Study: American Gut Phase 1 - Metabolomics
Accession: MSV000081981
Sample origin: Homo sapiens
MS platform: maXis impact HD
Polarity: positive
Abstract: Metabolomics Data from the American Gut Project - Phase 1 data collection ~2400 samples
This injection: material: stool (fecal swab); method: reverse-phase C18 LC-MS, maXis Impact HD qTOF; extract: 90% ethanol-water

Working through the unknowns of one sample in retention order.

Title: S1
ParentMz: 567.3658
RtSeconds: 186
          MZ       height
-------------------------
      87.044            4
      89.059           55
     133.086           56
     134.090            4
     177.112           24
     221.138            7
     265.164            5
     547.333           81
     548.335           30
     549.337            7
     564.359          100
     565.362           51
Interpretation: Low-mass fragments fit 133.086 C6H13O3+, 89.059 C4H9O2+.

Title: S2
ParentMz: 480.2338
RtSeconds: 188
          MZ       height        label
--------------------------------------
     130.064           24     C9H8N+
     144.080           60   C10H10N+
     156.080           13   C11H10N+
     159.090           15
     168.079           18
     196.079           16
     210.094           19
     240.102           39 C15H14NO2+
     241.106           17
     258.115           50 C18H14N2+•
     276.123           26 C15H18NO4+
     285.122           16 C16H17N2O3+
     301.153           20 C17H21N2O3+
     303.137           33  C21H19O2+
     318.182           16 C19H26O4+•
     396.195           55
     426.200           31 C23H28N3O5+ (loss of 3 H2O)
     444.210           79
     445.216           18
     462.223           82 C23H32N3O7+ (loss of H2O)
     463.229           14 C23H33N3O7+•
     480.233          100 C23H34N3O8+ (precursor)
Interpretation: Likely formula C23H33N3O8 ([M+H]+, ion C23H34N3O8+). Class: Carboxylic acids and derivatives.

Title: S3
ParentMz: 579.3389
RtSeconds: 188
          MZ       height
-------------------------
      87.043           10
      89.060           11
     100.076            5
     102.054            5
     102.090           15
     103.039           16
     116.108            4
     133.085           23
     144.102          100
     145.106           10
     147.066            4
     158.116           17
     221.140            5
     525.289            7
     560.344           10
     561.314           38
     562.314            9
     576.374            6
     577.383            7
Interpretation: Low-mass fragments fit 144.102 C7H14NO2+, 103.039 C4H7O3+, 89.060 C4H9O2+.

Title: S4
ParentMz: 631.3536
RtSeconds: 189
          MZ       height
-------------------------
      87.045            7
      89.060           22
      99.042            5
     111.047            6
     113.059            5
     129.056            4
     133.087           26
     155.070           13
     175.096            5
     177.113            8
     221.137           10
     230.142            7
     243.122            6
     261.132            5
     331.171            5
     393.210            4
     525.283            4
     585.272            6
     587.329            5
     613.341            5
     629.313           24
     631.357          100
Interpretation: Losses from the precursor: H2O to 613.341. Low-mass fragments fit 89.060 C4H9O2+.

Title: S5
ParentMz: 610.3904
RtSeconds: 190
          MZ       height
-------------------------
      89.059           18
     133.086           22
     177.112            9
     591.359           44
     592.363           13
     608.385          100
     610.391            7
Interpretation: Low-mass fragments fit 133.086 C6H13O3+, 89.059 C4H9O2+.

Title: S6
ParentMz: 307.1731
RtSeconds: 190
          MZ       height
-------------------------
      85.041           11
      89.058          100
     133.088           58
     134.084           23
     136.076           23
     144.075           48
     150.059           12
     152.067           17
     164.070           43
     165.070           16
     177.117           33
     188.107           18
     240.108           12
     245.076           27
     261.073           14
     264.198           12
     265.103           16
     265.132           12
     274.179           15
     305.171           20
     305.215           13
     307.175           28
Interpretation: Unknown.

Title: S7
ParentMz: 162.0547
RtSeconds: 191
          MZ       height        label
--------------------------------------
      87.045            4
      91.058            4
      93.927            4
     101.023           18
     115.038           36
     116.025            6
     116.046           29
     117.059            4
     118.064           82 C8H8N+ (loss of CO2)
     129.057           13
     130.057            4
     144.043           36 C9H6NO+ (loss of H2O)
     162.054          100 C9H8NO2+ (precursor)
Interpretation: Tentative composition C9H8NO2+. This spectrum alone may not be enough to confirm it.
Chance of each structure for C9H7NO2 [M+H]+: Indole-3-carboxylic acid, O=C(O)c1c[nH]c2ccccc12 (0.20); 3aH-indole-6-carboxylic acid, O=C(O)C1=CC2=NC=CC2C=C1 (0.04); 3aH-indole-5-carboxylic acid, O=C(O)C1=CC2C=CN=C2C=C1 (0.03); not listed (0.73)

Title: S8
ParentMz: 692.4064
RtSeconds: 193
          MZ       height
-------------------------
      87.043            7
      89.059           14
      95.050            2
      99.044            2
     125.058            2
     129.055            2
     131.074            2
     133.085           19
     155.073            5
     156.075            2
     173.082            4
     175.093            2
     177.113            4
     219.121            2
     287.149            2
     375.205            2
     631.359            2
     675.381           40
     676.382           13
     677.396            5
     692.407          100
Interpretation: Likely formula C30H58O16 ([M+NH4]+, ion C30H62NO16+).

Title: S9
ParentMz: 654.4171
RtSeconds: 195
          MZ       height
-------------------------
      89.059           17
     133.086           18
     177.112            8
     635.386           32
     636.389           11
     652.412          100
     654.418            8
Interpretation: [M+NH4]+ of C28H58O15, probably HO-PEG14-OH, OCCOCCOCCOCCOCCOCCOCCOCCOCCOCCOCCOCCOCCOCCO. The selected precursor is its M+2 isotope peak.

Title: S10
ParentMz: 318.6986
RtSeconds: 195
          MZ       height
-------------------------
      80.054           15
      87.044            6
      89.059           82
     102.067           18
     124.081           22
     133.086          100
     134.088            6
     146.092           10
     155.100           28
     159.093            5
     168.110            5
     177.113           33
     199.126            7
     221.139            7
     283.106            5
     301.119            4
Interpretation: Low-mass fragments fit 89.059 C4H9O2+, 87.044 C4H7O2+.

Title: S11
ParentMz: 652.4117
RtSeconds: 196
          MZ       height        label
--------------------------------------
      87.044            1    C4H7O2+
      89.059           16 C4H9O2+ from *CCOCCO
     133.086           18 C6H13O3+ from *CCOCCOCCO
     134.089            2
     177.112            7 C8H17O4+ from *CCOCCOCCOCCO
     221.138            2 C10H21O5+ from *CCOCCOCCOCCOCCO
     635.384           28 C28H59O15+ (loss of NH3)
     636.390            9
     637.388            2
     652.411          100 C28H62NO15+ (precursor)
Interpretation: [M+NH4]+ of C28H58O15, probably HO-PEG14-OH, OCCOCCOCCOCCOCCOCCOCCOCCOCCOCCOCCOCCOCCOCCO. Class: Organooxygen compounds.
Chance of each structure for C28H58O15 [M+NH4]+: HO-PEG14-OH, OCCOCCOCCOCCOCCOCCOCCOCCOCCOCCOCCOCCOCCOCCO (0.83); not listed (0.17)

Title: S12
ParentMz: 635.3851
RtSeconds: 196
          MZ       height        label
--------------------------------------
      87.042            5
      89.059           54 C4H9O2+ from *CCOCCO
      90.062            4
     131.072            6
     133.085           64 C6H13O3+ from *CCOCCOCCO
     134.090            4
     135.092            3
     175.096            8   C8H15O4+
     177.113           43
     178.117            3
     219.130            4
     221.137           15 C10H21O5+ from *CCOCCOCCOCCOCCO
     265.162            6
     283.181            4
     309.187            8
     353.217            6 C16H33O8+ from *CCOCCOCCOCCOCCOCCOCCOCCO
     371.228            5 C16H35O9+ from *OCCOCCOCCOCCOCCOCCOCCOCCO
     397.241            6 C18H37O9+ from *CCOCCOCCOCCOCCOCCOCCOCCOCCO
     441.270            4
     485.298            3
     591.362            3
     635.384          100 C28H59O15+ (precursor)
Interpretation: [M+H]+ of C28H58O15, probably HO-PEG14-OH, OCCOCCOCCOCCOCCOCCOCCOCCOCCOCCOCCOCCOCCOCCO. Class: Organooxygen compounds. This scan alone may not settle the call.
Chance of each structure for C28H58O15 [M+H]+: HO-PEG14-OH, OCCOCCOCCOCCOCCOCCOCCOCCOCCOCCOCCOCCOCCOCCO (0.78); not listed (0.22)

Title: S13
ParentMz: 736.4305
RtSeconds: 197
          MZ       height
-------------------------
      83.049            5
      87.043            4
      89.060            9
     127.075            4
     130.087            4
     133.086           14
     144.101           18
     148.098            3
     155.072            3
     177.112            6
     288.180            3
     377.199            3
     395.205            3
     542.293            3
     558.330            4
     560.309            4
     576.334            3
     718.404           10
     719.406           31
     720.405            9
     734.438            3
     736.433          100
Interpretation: Low-mass fragments fit 133.086 C6H13O3+, 130.087 C6H12NO2+, 89.060 C4H9O2+, 87.043 C4H7O2+, 83.049 C5H7O+.

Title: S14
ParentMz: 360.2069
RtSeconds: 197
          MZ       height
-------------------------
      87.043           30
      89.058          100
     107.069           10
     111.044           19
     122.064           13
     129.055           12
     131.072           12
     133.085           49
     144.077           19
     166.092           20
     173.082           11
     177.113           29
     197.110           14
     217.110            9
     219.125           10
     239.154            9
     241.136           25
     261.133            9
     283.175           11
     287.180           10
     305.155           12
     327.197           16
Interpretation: Low-mass fragments fit 129.055 C6H9O3+, 111.044 C6H7O2+, 107.069 C4H11O3+.

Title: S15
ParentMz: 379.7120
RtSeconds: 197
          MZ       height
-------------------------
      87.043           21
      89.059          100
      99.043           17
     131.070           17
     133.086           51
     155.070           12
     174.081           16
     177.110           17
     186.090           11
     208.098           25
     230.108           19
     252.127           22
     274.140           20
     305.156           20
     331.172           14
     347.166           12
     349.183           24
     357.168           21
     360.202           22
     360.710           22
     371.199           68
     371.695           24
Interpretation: Low-mass fragments fit 155.070 C8H11O3+, 133.086 C6H13O3+, 131.070 C6H11O3+, 89.059 C4H9O2+.
